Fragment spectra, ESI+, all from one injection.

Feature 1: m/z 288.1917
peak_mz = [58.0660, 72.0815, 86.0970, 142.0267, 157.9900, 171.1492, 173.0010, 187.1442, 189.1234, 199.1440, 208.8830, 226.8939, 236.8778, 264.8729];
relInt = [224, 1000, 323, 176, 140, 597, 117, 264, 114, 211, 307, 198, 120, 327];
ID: Tentative composition C13H26N3O4+. (p = 0.78). Retention time: 0.5 min.
Possible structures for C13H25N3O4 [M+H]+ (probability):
  Val-Val-Ala, CC(NC(=O)C(NC(=O)C(N)C(C)C)C(C)C)C(=O)O (0.14)
  Val-Gly-Ile, CCC(C)C(NC(=O)CNC(=O)C(N)C(C)C)C(=O)O (0.09)
  Val-Ala-Val, CC(NC(=O)C(N)C(C)C)C(=O)NC(C(=O)O)C(C)C (0.09)
  Val-Ile-Gly, CCC(C)C(NC(=O)C(N)C(C)C)C(=O)NCC(=O)O (0.04)
  not listed (0.64)

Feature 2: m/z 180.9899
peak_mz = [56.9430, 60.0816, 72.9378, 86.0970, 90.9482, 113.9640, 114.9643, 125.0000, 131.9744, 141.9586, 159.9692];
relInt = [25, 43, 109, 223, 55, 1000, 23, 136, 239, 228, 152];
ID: Likely inorganic or metal-containing ion. (p = 0.80). Retention time: 0.5 min.

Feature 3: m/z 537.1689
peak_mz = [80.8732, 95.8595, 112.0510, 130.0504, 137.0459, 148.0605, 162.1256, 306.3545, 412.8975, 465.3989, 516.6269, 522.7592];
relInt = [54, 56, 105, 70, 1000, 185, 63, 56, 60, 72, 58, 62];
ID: Tentative composition C20H25N8O10+. This scan alone may not settle the call. (p = 0.74). Retention time: 0.4 min.
Possible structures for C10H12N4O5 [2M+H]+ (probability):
  Inosine, O=c1nc[nH]c2c1ncn2C1OC(CO)C(O)C1O (0.17)
  not listed (0.83)

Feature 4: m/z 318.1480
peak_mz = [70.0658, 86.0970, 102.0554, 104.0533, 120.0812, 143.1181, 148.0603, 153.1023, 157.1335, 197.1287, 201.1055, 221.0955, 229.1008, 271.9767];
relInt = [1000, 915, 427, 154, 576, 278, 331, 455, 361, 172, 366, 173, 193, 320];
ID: [M+H]+ of C13H23N3O4S; a weak lead is Pro-Met-Ala, CSCCC(NC(=O)C1CCCN1)C(=O)NC(C)C(=O)O or something close to it. Likely class: Carboxylic acids and derivatives. (p = 0.60). Retention time: 0.5 min.
Possible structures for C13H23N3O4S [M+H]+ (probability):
  Pro-Met-Ala, CSCCC(NC(=O)C1CCCN1)C(=O)NC(C)C(=O)O (0.60)
  not listed (0.40)

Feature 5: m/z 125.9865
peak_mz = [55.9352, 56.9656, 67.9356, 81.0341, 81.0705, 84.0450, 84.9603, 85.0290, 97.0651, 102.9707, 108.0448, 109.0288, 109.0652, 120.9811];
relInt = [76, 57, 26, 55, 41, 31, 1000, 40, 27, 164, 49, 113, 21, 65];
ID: Likely calcium adduct ion: CaC3H4NO2+. (p = 0.65). Retention time: 0.4 min.

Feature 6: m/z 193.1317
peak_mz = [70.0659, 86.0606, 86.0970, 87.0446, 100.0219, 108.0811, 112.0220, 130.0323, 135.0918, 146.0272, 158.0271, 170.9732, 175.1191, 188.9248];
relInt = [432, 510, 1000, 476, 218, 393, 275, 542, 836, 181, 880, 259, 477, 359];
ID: Small ions: 135.0918 C8H11N2+, 86.0970 C5H12N+, 86.0606 C4H8NO+. Possible markers: 86.0970 (leucine or isoleucine immonium). Retention time: 0.4 min.

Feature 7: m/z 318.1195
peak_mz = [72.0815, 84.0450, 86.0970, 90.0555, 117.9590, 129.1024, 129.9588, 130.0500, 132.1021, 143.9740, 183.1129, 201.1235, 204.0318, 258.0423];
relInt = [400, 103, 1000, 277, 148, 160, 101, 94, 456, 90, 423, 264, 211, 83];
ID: Small ions: 132.1021 C6H14NO2+, 130.0500 C5H8NO3+, 129.1024 C6H13N2O+, 90.0555 C3H8NO2+, 86.0970 C5H12N+, 84.0450 C4H6NO+. Possible markers: 86.0970 (leucine or isoleucine immonium). Formula candidates: C14H16N5O4+ (score 0.22, explains 61%). Retention time: 0.4 min.

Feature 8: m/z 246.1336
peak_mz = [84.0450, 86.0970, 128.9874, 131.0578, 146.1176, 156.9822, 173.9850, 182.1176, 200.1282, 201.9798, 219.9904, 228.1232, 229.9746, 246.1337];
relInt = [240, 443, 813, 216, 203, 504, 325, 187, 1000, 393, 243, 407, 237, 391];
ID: Neutral losses: H2O to 228.1232, CH2O2 to 200.1282, CH2O2 + H2O to 182.1176. Fragments: 200.1282 C10H18NO3+, 86.0970 C5H12N+. Composition C11H20NO5+; not identified further. Retention time: 0.4 min.

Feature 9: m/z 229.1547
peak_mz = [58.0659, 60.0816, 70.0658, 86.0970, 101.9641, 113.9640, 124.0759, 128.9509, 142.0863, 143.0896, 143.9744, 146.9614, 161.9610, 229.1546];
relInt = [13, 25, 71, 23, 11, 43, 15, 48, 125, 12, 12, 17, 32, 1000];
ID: Fragment formulas: 142.0863 C7H12NO2+, 70.0658 C4H8N+, 60.0816 C3H10N+. Ion C11H21N2O3+, likely [M+H]+ of C11H20N2O3; structure open. (p = 0.75). Retention time: 0.4 min.

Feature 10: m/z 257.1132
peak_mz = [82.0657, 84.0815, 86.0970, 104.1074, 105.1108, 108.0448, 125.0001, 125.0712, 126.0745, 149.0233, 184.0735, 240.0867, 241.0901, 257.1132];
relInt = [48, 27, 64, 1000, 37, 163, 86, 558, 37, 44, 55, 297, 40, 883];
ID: Neutral losses: NH3 to 240.0867, C5H8O4 to 125.0712. Fragments: 125.0712 C6H9N2O+, 104.1074 C5H14NO+. Tentatively 1-(beta-Ribofuranosyl)-1,4-dihydronicotinamide, NC(=O)C1=CN(C2OC(CO)C(O)C2O)C=CC1 (C11H16N2O5, [M+H]+). (p = 0.62). Retention time: 0.4 min.
Possible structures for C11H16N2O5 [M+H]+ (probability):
  1-(beta-Ribofuranosyl)-1,4-dihydronicotinamide, NC(=O)C1=CN(C2OC(CO)C(O)C2O)C=CC1 (0.62)
  not listed (0.38)

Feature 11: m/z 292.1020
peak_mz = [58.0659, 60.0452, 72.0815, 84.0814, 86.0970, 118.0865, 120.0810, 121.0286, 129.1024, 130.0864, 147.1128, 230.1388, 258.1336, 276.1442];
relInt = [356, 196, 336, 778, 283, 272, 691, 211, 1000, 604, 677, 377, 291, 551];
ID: Ion C11H18NO8+, likely [M+H-H2O]+ of C11H19NO9; structure open. This scan alone may not settle the call. (p = 0.77). Retention time: 0.3 min.
Possible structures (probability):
  N-acetylneuraminate, CC(=O)NC1C(O)CC(O)(C(=O)O)OC1C(O)C(O)CO as [M+H-H2O]+ (0.30)
  5-N-Acetyl-2-deoxy-2,3-didehydro-neuraminic acid, CC(=O)NC1C(O)C=C(C(=O)O)OC1C(O)C(O)CO as [M+H]+ (0.12)
  CC(=O)NC1C(O)CC2(O)OC1C(C(O)CO)OC2=O as [M+H]+ (0.04)
  CC(=O)NC1C2CC(O)(OC1C(O)C(O)CO)C(=O)O2 as [M+H]+ (0.04)
  CC(=O)NC(C(O)C(O)CO)C1OC(O)(C(=O)O)CC1O as [M+H-H2O]+ (0.04)
  not listed (0.46)

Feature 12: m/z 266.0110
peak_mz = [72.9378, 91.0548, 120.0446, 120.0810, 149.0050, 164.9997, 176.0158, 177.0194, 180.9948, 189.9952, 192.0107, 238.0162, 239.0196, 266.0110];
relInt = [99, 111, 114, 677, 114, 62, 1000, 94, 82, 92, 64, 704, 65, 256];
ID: Likely iron adduct ion: FeC10H12NO4+. (p = 0.74). Retention time: 0.5 min.

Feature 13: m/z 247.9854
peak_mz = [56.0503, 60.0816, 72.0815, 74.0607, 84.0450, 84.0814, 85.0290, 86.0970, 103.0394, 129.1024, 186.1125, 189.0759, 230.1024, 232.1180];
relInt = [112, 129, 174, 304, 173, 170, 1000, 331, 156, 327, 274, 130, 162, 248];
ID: Small ions: 85.0290 C4H5O2+. Possible markers: 85.0290 (the acylcarnitine marker). Retention time: 0.3 min.

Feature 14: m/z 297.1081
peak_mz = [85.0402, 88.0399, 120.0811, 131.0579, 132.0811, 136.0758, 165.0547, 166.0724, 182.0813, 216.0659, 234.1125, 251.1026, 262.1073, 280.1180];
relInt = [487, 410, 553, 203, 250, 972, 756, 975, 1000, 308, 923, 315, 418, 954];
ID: Neutral losses: CH2O2 to 251.1026. Fragments: 182.0813 C9H12NO3+, 166.0724 C5H12NO5+. [M+H]+ of C13H16N2O6; a weak lead is Aspartyltyrosine, NC(CC(=O)O)C(=O)NC(Cc1ccc(O)cc1)C(=O)O or something close to it. Likely class: Carboxylic acids and derivatives. (p = 0.59). Retention time: 0.5 min.
Possible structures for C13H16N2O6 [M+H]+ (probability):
  Aspartyltyrosine, NC(CC(=O)O)C(=O)NC(Cc1ccc(O)cc1)C(=O)O (0.59)
  NC(CC(=O)NC(Cc1ccc(O)cc1)C(=O)O)C(=O)O (0.08)
  not listed (0.33)

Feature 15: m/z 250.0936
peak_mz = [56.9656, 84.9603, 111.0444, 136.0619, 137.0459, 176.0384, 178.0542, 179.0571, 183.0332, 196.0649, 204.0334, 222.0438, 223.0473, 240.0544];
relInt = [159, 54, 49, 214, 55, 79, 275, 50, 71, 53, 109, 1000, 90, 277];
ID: Composition C10H12N5O3+; not identified further. This scan alone may not settle the call. Some main peaks are unassigned, so the spectrum may be mixed. Retention time: 0.5 min.

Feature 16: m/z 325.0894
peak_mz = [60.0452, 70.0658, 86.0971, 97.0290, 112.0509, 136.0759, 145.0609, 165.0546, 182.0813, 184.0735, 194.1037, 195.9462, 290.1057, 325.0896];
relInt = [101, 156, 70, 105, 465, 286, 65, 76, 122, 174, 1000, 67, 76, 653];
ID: Small ions: 145.0609 C5H9N2O3+, 136.0759 C8H10NO+, 112.0509 C4H6N3O+, 97.0290 C5H5O2+, 86.0971 C5H12N+. Possible markers: 136.0759 (tyrosine immonium). Formula candidates: C11H13N6O6+ (score 0.13, explains 65%). Retention time: 0.5 min.

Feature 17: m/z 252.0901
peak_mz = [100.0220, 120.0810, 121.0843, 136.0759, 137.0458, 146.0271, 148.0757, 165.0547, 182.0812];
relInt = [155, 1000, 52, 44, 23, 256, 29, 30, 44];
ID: Small ions: 120.0810 C8H10N+. Possible markers: 120.0810 (phenylalanine immonium). Formula candidates: C9H18NO5S+ (score 0.85, explains 78%). The first would be C9H17NO5S as [M+H]+. Retention time: 0.4 min.

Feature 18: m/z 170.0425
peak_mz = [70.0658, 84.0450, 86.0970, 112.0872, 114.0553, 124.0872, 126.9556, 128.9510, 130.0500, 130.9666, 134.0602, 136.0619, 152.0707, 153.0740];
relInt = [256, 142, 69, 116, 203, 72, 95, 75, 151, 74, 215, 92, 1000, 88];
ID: Tentative composition C5H9NNaO4+. This scan alone may not settle the call. Some main peaks are unassigned, so the spectrum may be mixed. Retention time: 0.3 min.

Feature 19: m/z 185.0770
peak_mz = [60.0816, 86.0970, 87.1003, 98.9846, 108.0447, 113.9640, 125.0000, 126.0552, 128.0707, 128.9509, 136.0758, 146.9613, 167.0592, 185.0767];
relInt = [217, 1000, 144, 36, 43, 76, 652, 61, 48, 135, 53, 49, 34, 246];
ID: [M]+ of C5H15NO4P, probably Phosphocholine, C[N+](C)(C)CCOP(=O)([O-])O. What was isolated is the M+1 isotope of that ion. (p = 0.89). Retention time: 0.3 min.

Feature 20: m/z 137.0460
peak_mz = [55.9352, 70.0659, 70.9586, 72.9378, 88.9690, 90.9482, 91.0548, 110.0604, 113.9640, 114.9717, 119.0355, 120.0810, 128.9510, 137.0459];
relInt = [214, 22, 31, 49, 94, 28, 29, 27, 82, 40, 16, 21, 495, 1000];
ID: Tentative composition C5H5N4O+. This scan alone may not settle the call. Retention time: 0.5 min.

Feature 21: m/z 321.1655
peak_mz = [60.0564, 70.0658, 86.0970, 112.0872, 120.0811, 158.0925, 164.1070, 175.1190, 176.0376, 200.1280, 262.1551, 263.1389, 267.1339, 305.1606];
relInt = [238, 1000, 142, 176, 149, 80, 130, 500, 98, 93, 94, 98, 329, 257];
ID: Neutral losses: 3 H2O to 267.1339. Tentative composition C13H25N2O7+. Another ion of the same compound would help confirm this. (p = 0.73). Retention time: 0.4 min.

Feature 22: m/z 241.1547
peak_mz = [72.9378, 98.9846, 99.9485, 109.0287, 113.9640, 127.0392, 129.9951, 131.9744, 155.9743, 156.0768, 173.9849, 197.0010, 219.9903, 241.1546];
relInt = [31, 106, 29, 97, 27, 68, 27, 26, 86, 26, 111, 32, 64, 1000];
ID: Tentative composition C12H21N2O3+. This scan alone may not settle the call. Retention time: 0.4 min.

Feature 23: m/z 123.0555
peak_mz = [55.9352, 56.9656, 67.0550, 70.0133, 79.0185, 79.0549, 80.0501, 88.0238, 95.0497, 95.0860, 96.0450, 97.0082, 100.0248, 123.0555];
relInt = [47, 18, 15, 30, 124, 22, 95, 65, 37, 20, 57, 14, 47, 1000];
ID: Neutral losses: HCN to 96.0450, HNCO to 80.0501. Fragments: 96.0450 C5H6NO+, 80.0501 C5H6N+, 79.0185 C5H3O+, 67.0550 C5H7+. [M+H]+ of C6H6N2O, probably Nicotinamide, NC(=O)c1cccnc1. Retention time: 0.5 min.

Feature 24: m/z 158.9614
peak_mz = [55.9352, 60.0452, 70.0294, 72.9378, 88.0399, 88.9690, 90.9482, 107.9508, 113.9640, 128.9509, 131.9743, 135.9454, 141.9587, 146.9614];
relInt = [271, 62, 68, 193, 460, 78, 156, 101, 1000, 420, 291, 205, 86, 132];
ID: Likely inorganic or metal-containing ion. (p = 0.80). Retention time: 0.4 min.

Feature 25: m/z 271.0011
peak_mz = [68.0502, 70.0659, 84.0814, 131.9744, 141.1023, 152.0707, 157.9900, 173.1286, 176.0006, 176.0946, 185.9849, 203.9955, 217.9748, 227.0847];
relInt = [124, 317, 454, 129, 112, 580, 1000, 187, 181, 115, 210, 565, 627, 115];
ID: Likely iron adduct ion: FeC5H14N3O4Cl+. (p = 0.76). Retention time: 0.5 min.

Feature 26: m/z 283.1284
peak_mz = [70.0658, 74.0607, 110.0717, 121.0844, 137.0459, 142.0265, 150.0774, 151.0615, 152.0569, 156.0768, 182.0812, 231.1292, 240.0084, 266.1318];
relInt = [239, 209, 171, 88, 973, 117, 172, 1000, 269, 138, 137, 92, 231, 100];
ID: Fragments: 74.0607 C3H8NO+, 70.0658 C4H8N+. Composition C13H19N2O5+; not identified further. Retention time: 0.5 min.

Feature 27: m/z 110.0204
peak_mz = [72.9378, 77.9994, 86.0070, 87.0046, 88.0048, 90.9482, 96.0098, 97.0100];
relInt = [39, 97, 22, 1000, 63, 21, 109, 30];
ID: Likely magnesium adduct ion: MgC2H4N3O+. (p = 0.92). Retention time: 0.4 min.

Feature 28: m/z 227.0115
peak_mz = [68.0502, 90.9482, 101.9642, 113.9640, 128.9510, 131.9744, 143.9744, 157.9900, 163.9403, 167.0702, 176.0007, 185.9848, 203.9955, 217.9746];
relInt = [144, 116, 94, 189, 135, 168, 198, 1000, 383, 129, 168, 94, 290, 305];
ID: Likely inorganic or metal-containing ion. (p = 0.80). Retention time: 0.5 min.

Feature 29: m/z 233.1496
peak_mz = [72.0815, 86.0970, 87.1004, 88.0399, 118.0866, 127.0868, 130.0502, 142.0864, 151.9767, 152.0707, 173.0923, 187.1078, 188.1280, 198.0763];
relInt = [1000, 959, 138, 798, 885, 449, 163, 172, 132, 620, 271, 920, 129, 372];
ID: Neutral losses: CH3NO to 188.1280, C2H6O to 187.1078, C3H9NO2 to 142.0864. Ion C10H21N2O4+, likely [M+H]+ of C10H20N2O4; structure open. Likely class: Carboxylic acids and derivatives. (p = 0.88). Retention time: 0.4 min.

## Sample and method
Organism or sample type: Homo sapiens
MS platform: Q Exactive
Study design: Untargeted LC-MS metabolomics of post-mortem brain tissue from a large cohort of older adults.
Material: brain tissue
Title: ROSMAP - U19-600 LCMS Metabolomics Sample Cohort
